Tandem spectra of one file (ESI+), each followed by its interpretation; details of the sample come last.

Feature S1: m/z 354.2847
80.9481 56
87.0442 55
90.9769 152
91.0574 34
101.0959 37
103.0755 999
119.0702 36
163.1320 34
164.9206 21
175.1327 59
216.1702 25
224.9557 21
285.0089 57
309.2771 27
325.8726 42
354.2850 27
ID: Best ion formula, uncertain: C17H40NO6+. Retention 5.1 min. Collision energy 25.
Peaks: 354.2850 C17H40NO6+ precursor; 175.1327 C9H19O3+; 103.0755 C5H11O2+; 87.0442 C4H7O2+
Possible structures for C17H36O6 [M+NH4]+ (probability): CCCCOCCOCCOCOCCOCCOCCCC (34%); not listed (66%)

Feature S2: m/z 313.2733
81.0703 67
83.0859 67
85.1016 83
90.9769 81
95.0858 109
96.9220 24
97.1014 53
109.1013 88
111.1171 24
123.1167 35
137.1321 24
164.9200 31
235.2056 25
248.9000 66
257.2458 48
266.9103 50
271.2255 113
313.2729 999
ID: Ion formula C19H37O3+; adduct and structure open. Retention 5.1 min. Collision energy 25.
Peaks: 313.2729 C19H37O3+ precursor; 235.2056 C16H27O+ (C3H10O2 lost); 137.1321 C10H17+; 123.1167 C9H15+; 111.1171 C8H15+; 109.1013 C8H13+; 97.1014 C7H13+; 95.0858 C7H11+; 85.1016 C6H13+; 83.0859 C6H11+; 81.0703 C6H9+

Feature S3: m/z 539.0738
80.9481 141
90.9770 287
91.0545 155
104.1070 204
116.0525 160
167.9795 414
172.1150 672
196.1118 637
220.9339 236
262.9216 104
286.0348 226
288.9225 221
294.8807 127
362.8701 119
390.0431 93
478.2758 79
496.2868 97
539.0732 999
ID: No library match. No confident formula. Low-mass fragments fit 104.1070 C5H14NO+, 91.0545 C7H7+. The spectrum may be mixed. Retention 5.1 min. Collision energy 25.

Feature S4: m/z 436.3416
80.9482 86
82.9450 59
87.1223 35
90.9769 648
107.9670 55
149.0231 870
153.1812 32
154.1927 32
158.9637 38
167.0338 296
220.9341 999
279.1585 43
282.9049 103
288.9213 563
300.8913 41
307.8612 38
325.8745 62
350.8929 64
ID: Ion formula C26H46NO4+; adduct and structure open. Another ion of the same compound would help confirm this. Some main peaks are unassigned, so the spectrum may be mixed. Retention 5.1 min. Collision energy 25.

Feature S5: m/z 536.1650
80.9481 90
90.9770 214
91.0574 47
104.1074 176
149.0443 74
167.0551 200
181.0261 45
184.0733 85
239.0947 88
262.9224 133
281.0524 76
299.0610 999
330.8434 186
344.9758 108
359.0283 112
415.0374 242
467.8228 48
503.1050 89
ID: Likely siloxane background ion. Retention 5.1 min. Collision energy 25.

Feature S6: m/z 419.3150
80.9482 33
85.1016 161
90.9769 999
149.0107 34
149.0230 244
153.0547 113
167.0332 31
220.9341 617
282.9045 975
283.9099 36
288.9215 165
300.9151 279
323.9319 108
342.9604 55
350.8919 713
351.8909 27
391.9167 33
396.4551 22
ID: Ion formula C26H43O4+; adduct and structure open. Some main peaks are unassigned, so the spectrum may be mixed. The spectrum may be mixed. Retention 5.1 min. Collision energy 25.

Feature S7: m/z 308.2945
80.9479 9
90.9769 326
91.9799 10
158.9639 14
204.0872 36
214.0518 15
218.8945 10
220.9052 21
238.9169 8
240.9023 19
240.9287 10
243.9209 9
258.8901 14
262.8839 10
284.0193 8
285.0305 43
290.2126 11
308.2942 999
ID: Best ion formula, uncertain: C20H38NO+. This spectrum alone may not be enough to confirm it. Retention 5.1 min. Collision energy 25.

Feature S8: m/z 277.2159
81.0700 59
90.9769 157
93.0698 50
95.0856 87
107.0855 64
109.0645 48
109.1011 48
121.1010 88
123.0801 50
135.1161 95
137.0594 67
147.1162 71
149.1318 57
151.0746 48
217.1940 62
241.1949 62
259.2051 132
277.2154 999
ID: Ion formula C18H29O2+; adduct and structure open. Retention 5.1 min. Collision energy 25.
Peaks: 277.2154 C18H29O2+ precursor; 259.2051 C18H27O+ (H2O lost); 241.1949 C18H25+ (2 H2O lost); 151.0746 C9H11O2+; 149.1318 C11H17+; 147.1162 C11H15+; 137.0594 C8H9O2+; 135.1161 C10H15+; 123.0801 C8H11O+; 121.1010 C9H13+; 109.1011 C8H13+; 109.0645 C7H9O+; 107.0855 C8H11+; 95.0856 C7H11+; 93.0698 C7H9+; 81.0700 C6H9+

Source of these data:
Source: Homo sapiens
Acquired on: ABI Sciex 6600 TripleTOF
Material: Cultured cells
Strain: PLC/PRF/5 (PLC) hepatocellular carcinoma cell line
Genotype: wild type
Run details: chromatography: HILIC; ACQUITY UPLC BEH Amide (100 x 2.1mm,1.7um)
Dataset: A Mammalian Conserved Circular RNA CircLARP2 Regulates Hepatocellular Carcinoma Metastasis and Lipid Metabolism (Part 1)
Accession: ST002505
